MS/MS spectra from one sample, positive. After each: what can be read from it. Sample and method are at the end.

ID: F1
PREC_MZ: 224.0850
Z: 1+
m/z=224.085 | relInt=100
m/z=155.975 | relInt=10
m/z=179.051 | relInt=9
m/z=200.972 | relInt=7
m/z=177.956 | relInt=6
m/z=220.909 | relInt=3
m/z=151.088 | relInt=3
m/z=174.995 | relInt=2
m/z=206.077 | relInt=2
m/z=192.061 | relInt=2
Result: No confident match or formula. Observed at 1.7 min.

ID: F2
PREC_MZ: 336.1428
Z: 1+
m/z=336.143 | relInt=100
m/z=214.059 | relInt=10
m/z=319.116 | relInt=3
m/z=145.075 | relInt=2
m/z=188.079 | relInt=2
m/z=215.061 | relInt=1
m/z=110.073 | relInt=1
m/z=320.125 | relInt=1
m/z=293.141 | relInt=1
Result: Ion C16H19N5NaO2+, likely [M+Na]+ of C16H19N5O2; structure open. Observed at 1.7 min.
Assigned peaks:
145.075 C9H9N2+
188.079 C8H11N3NaO+
214.059 C9H9N3NaO2+
319.116 C16H16N4NaO2+ loss of NH3
336.143 precursor

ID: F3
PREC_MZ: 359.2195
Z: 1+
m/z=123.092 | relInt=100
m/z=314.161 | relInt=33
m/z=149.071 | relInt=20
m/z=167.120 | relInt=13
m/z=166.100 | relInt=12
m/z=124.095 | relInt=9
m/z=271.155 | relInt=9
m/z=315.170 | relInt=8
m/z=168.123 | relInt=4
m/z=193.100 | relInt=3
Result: Tentative composition C18H27N6O2+. Observed at 1.7 min.
Assigned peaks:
123.092 C7H11N2+
149.071 C8H9N2O+
166.100 C10H14O2+•
271.155 C15H19N4O+ loss of C3H8N2O
314.161 C16H20N5O2+ loss of C2H7N

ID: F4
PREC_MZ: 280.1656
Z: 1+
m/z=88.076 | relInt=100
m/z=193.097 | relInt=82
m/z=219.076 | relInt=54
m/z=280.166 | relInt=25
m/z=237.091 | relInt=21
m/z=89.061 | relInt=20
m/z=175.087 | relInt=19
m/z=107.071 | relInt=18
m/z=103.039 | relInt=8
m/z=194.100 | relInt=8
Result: Candidate ion formulas, none certain: C14H22N3O3+ (score 0.23, explains 44%). By mass alone: 107.071 C4H11O3+, 103.039 C4H7O3+, 88.076 C4H10NO+. Observed at 1.7 min.

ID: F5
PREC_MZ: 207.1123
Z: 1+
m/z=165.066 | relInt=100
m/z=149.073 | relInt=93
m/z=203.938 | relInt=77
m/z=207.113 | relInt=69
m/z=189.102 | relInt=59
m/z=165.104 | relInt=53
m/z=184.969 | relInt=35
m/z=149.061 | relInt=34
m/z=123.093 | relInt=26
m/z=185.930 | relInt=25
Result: Ion formula C11H15N2O2+; adduct and structure open. This scan alone may not settle the call. Much of the strong signal is not assigned to this ion. Observed at 1.7 min.

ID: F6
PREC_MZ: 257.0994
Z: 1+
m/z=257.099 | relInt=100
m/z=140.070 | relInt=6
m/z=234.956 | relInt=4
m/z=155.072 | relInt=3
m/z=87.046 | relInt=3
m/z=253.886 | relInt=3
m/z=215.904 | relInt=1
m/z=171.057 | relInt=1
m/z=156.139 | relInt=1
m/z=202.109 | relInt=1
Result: Not annotated. Observed at 1.7 min.

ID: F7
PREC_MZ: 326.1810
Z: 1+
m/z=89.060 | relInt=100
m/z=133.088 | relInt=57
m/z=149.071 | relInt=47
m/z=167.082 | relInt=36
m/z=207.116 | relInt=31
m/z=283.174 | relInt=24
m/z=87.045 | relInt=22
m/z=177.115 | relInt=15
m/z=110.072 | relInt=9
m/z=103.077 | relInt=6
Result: Ion formula C13H28NO8+; adduct and structure open. This scan alone may not settle the call. Observed at 1.7 min.

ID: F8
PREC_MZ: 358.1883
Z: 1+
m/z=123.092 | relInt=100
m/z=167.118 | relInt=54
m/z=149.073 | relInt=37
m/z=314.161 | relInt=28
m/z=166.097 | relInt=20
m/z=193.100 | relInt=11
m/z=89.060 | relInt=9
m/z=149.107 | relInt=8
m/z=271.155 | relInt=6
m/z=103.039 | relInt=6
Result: Ion C18H24N5O3+, likely [M+H]+ of C18H23N5O3; structure open. Observed at 1.7 min.
Assigned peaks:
103.039 C4H7O3+
123.092 C7H11N2+
149.107 C9H13N2+
166.097 C8H12N3O+
167.118 C9H15N2O+
271.155 C15H19N4O+ loss of C3H5NO2
314.161 C16H20N5O2+ loss of C2H4O

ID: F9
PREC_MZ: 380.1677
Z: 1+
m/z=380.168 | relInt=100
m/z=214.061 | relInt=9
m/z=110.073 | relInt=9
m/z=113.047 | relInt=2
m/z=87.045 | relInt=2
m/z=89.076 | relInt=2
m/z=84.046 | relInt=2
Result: Ion C18H23N5NaO3+, likely [M+Na]+ of C18H23N5O3; structure open. Another ion of the same compound would help confirm this. Observed at 1.8 min.
Assigned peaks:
87.045 C4H7O2+
214.061 C11H8N3O2+
380.168 precursor

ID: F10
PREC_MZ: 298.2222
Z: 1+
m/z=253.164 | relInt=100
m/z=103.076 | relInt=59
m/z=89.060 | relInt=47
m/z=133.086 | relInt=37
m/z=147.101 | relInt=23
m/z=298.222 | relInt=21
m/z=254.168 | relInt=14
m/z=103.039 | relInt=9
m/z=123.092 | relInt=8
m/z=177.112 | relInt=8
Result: Tentative composition C13H32NO6+. Observed at 1.8 min.
Assigned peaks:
89.060 C4H9O2+
103.039 C4H7O3+
103.076 C5H11O2+
147.101 C7H15O3+
253.164 C11H25O6+ loss of C2H7N
298.222 precursor

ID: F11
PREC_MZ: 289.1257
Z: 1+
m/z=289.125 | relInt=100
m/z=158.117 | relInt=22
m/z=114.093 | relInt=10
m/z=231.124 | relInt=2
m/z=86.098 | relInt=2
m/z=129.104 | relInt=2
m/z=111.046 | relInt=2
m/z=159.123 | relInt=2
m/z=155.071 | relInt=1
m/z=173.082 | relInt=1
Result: Ion formula C11H22NaO7+; adduct and structure open. Another ion of the same compound would help confirm this. Observed at 1.8 min.

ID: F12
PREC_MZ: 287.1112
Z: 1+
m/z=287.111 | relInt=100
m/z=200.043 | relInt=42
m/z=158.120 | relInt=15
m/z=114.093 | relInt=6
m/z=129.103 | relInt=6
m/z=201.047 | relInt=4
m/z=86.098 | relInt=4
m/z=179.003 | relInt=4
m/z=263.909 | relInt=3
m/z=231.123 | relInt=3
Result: Ion C12H16N4NaO3+, likely [M+Na]+ of C12H16N4O3; structure open. Another ion of the same compound would help confirm this. Observed at 1.8 min.
Assigned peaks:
129.103 C6H13N2O+
200.043 C8H7N3NaO2+ loss of C4H9NO
287.111 precursor

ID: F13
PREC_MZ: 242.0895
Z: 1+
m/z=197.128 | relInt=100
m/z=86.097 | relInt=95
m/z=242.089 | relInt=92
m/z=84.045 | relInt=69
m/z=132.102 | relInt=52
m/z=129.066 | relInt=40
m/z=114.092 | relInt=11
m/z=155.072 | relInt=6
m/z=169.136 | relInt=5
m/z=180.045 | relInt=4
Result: Ion formula C11H13N3NaO2+; adduct and structure open. Another ion of the same compound would help confirm this. Observed at 1.8 min.

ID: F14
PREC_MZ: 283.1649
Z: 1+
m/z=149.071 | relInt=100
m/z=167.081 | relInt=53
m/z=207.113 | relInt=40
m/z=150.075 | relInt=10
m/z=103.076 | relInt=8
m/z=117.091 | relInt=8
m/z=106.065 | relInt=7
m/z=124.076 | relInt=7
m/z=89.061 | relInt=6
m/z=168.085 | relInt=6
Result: Tentative composition C14H23N2O4+. Observed at 1.8 min.
Assigned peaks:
103.076 C5H11O2+
106.065 C7H8N+
117.091 C6H13O2+
124.076 C7H10NO+
149.071 C8H9N2O+
167.081 C8H11N2O2+
207.113 C11H15N2O2+ loss of C3H8O2

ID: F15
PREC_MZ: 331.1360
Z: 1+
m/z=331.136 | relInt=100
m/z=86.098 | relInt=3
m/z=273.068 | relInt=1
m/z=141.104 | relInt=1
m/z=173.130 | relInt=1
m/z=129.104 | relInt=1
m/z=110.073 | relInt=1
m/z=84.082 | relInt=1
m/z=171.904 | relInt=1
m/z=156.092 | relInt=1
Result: By mass alone: 84.082 C5H10N+. Possible markers: 84.082 (lysine or pipecolate immonium). Observed at 1.8 min.

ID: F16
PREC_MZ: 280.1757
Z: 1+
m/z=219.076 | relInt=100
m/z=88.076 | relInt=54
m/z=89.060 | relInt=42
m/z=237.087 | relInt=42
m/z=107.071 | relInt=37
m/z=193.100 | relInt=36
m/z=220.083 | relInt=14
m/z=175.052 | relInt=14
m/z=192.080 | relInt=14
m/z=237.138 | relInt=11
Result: Tentative composition C12H26NO6+. This scan alone may not settle the call. Much of the strong signal is not assigned to this ion. Observed at 1.9 min.

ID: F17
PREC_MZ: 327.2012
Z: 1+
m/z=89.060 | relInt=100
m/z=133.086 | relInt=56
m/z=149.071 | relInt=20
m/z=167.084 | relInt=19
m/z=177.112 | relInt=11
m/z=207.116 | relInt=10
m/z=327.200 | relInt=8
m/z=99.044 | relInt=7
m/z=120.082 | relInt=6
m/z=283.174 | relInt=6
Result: [M+H]+ of C14H30O8, probably heptaethylene glycol, OCCOCCOCCOCCOCCOCCOCCO. Class: Organooxygen compounds. This scan alone may not settle the call. Observed at 1.9 min.
Assigned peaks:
89.060 C4H9O2+ (*CCOCCO)
99.044 C5H7O2+
177.112 C8H17O4+ (*CCOCCOCCOCCO)
327.200 precursor
Structure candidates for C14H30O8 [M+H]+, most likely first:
heptaethylene glycol, OCCOCCOCCOCCOCCOCCOCCO: 0.78
not listed: 0.22

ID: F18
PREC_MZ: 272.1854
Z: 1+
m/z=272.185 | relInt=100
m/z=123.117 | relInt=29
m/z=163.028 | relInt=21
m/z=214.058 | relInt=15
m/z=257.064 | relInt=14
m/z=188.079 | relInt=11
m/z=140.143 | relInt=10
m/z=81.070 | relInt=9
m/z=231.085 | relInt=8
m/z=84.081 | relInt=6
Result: Tentative composition C14H26NO4+. This scan alone may not settle the call. Observed at 1.9 min.

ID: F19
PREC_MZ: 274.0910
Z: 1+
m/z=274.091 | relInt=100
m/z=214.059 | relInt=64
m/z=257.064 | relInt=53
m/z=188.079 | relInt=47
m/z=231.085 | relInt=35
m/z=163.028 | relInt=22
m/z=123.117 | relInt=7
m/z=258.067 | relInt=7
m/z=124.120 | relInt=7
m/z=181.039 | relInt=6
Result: Tentative composition C10H13N5NaO3+. Observed at 1.9 min.
Assigned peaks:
188.079 C8H11N3NaO+ loss of C2H2N2O2
214.059 C9H9N3NaO2+ loss of CH4N2O
231.085 C9H12N4NaO2+ loss of HNCO
257.064 C10H10N4NaO3+ loss of NH3
274.091 precursor

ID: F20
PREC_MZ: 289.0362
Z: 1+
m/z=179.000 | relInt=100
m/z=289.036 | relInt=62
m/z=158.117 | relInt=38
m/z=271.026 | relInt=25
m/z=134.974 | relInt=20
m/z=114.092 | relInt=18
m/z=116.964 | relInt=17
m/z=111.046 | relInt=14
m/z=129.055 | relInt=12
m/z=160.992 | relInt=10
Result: Likely metal adduct ion. Observed at 1.9 min.

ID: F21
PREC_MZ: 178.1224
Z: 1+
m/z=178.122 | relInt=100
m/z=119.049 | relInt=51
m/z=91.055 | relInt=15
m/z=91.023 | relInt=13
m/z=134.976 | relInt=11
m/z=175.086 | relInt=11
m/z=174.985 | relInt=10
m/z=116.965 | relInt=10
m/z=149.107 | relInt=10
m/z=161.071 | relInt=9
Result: Ion formula C11H16NO+; adduct and structure open. Observed at 1.9 min.

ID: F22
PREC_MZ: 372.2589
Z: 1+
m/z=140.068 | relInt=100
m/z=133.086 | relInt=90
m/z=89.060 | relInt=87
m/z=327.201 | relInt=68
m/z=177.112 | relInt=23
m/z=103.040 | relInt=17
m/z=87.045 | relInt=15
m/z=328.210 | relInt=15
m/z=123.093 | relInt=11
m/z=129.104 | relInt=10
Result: Ion C16H38NO8+, likely [M+NH4]+ of C16H34O8; structure open. Class: Organooxygen compounds. This scan alone may not settle the call. Observed at 1.9 min.
Assigned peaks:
89.060 C4H9O2+
103.040 C4H7O3+
177.112 C8H17O4+
327.201 C14H31O8+ loss of C2H7N
Structure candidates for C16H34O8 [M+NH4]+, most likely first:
CCOCCOCCOCCOCCOCCOCCOCCO: 0.16
not listed: 0.84

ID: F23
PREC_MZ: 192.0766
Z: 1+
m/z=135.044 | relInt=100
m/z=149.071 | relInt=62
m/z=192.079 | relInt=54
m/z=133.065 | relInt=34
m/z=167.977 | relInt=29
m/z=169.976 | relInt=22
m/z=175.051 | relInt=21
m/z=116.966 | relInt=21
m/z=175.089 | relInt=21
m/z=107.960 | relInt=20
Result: Ion C9H10N3O2+, likely [M+H]+ of C9H9N3O2; structure open. Observed at 1.9 min.

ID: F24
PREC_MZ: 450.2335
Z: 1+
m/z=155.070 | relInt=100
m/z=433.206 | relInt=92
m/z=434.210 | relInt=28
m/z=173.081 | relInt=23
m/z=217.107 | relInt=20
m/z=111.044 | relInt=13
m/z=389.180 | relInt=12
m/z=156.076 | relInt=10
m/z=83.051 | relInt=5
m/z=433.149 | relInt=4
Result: [M+NH4]+ of C20H32O10, probably 1,4,7,14,17,20-hexaoxacyclohexacosane-8,13,21,26-tetrone, O=C1CCCCC(=O)OCCOCCOC(=O)CCCCC(=O)OCCOCCO1. Class: Carboxylic acids and derivatives. Observed at 1.9 min.
Assigned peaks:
111.044 C6H7O2+
173.081 C8H13O4+
217.107 C10H17O5+
389.180 C18H29O9+ loss of C2H7NO
433.206 C20H33O10+ loss of NH3
Structure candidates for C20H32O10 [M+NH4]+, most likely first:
1,4,7,14,17,20-hexaoxacyclohexacosane-8,13,21,26-tetrone, O=C1CCCCC(=O)OCCOCCOC(=O)CCCCC(=O)OCCOCCO1: 0.74
not listed: 0.26

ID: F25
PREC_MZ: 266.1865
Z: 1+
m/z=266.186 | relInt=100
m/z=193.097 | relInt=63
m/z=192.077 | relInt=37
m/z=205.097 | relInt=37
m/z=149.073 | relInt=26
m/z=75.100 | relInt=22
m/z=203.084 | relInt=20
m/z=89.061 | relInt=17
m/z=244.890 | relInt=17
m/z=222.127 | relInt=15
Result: Ion formula C14H24N3O2+; adduct and structure open. This scan alone may not settle the call. Much of the strong signal is not assigned to this ion. Observed at 1.9 min.

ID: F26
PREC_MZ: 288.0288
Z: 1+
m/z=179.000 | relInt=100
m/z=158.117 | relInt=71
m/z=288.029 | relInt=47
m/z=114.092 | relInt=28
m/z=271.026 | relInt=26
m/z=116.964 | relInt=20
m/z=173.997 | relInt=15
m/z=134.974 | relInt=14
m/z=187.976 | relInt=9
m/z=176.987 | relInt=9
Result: Reads as iron adduct ion (FeC10H16O6+). Observed at 2.0 min.

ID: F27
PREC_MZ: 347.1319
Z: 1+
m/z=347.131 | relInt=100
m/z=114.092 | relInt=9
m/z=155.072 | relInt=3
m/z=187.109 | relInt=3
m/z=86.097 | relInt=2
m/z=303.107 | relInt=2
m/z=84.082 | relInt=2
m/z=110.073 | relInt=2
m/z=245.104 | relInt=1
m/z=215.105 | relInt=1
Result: By mass alone: 114.092 C6H12NO+. Observed at 2.0 min.

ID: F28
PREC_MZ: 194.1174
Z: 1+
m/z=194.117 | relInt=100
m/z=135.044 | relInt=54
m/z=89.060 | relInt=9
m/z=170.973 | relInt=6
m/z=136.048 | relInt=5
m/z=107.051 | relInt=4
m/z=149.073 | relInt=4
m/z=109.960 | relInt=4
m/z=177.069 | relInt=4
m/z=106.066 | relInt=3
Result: Ion formula C11H16NO2+; adduct and structure open. This scan alone may not settle the call. Observed at 2.0 min.
Assigned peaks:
106.066 C7H8N+ loss of C4H8O2
135.044 C8H7O2+ loss of C3H9N
194.117 precursor

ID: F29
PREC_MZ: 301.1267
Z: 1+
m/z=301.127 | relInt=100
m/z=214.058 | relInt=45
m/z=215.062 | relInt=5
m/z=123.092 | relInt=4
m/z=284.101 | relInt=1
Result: Ion formula C12H22NaO7+; adduct and structure open. Another ion of the same compound would help confirm this. Observed at 2.0 min.

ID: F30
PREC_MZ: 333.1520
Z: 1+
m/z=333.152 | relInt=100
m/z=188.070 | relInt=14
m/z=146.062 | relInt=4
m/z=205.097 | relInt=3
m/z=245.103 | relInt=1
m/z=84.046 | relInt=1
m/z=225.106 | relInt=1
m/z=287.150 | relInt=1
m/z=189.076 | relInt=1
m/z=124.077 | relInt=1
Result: Tentative composition C13H26NaO8+. This scan alone may not settle the call. Observed at 2.0 min.

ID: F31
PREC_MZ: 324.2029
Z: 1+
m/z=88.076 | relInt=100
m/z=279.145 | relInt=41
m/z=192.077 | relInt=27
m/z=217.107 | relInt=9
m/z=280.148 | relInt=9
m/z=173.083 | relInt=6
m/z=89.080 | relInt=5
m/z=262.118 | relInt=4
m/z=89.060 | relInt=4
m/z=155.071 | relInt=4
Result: Tentative composition C14H30NO7+. This scan alone may not settle the call. Observed at 2.0 min.
Assigned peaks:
279.145 C12H23O7+ loss of C2H7N

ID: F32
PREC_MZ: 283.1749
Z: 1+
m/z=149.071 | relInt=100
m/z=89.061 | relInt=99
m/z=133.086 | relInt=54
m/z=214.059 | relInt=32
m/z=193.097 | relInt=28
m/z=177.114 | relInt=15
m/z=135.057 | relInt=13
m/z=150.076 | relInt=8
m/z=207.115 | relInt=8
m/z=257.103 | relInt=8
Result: Ion formula C12H27O7+; adduct and structure open. Much of the strong signal is not assigned to this ion. Observed at 2.0 min.

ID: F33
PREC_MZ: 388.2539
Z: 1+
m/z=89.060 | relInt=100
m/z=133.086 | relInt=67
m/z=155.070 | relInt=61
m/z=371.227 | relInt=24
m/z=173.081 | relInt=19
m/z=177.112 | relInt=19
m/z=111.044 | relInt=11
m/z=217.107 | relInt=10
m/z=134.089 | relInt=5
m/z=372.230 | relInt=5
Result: [M+NH4]+ of C16H34O9; best candidate, uncertain: Octaethylene glycol, OCCOCCOCCOCCOCCOCCOCCOCCO. Class: Organooxygen compounds. Observed at 2.1 min.
Assigned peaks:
89.060 C4H9O2+
111.044 C6H7O2+
173.081 C8H13O4+
177.112 C8H17O4+
371.227 C16H35O9+ loss of NH3
Structure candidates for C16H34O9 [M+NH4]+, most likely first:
Octaethylene glycol, OCCOCCOCCOCCOCCOCCOCCOCCO: 0.54
not listed: 0.46

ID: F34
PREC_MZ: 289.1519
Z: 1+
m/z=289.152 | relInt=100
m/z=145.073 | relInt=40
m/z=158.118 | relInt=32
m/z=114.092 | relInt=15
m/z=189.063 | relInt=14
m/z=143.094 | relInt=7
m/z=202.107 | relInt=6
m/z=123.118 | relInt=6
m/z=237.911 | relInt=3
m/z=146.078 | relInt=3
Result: Tentative composition C14H22N2NaO3+. Another ion of the same compound would help confirm this. Observed at 2.1 min.
Assigned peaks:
114.092 C6H12NO+
145.073 C7H10N2Na+
158.118 C8H16NO2+
189.063 C8H10N2NaO2+
202.107 C10H15N2NaO+•
289.152 precursor

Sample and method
Sample origin: Homo sapiens
Instrument: Q Exactive
Study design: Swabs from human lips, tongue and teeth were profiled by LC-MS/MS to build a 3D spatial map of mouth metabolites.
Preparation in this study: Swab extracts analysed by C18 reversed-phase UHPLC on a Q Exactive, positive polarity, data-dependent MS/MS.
Method: C18 RP-UHPLC, Q Exactive, positive mode
Material: mouth swab
Title: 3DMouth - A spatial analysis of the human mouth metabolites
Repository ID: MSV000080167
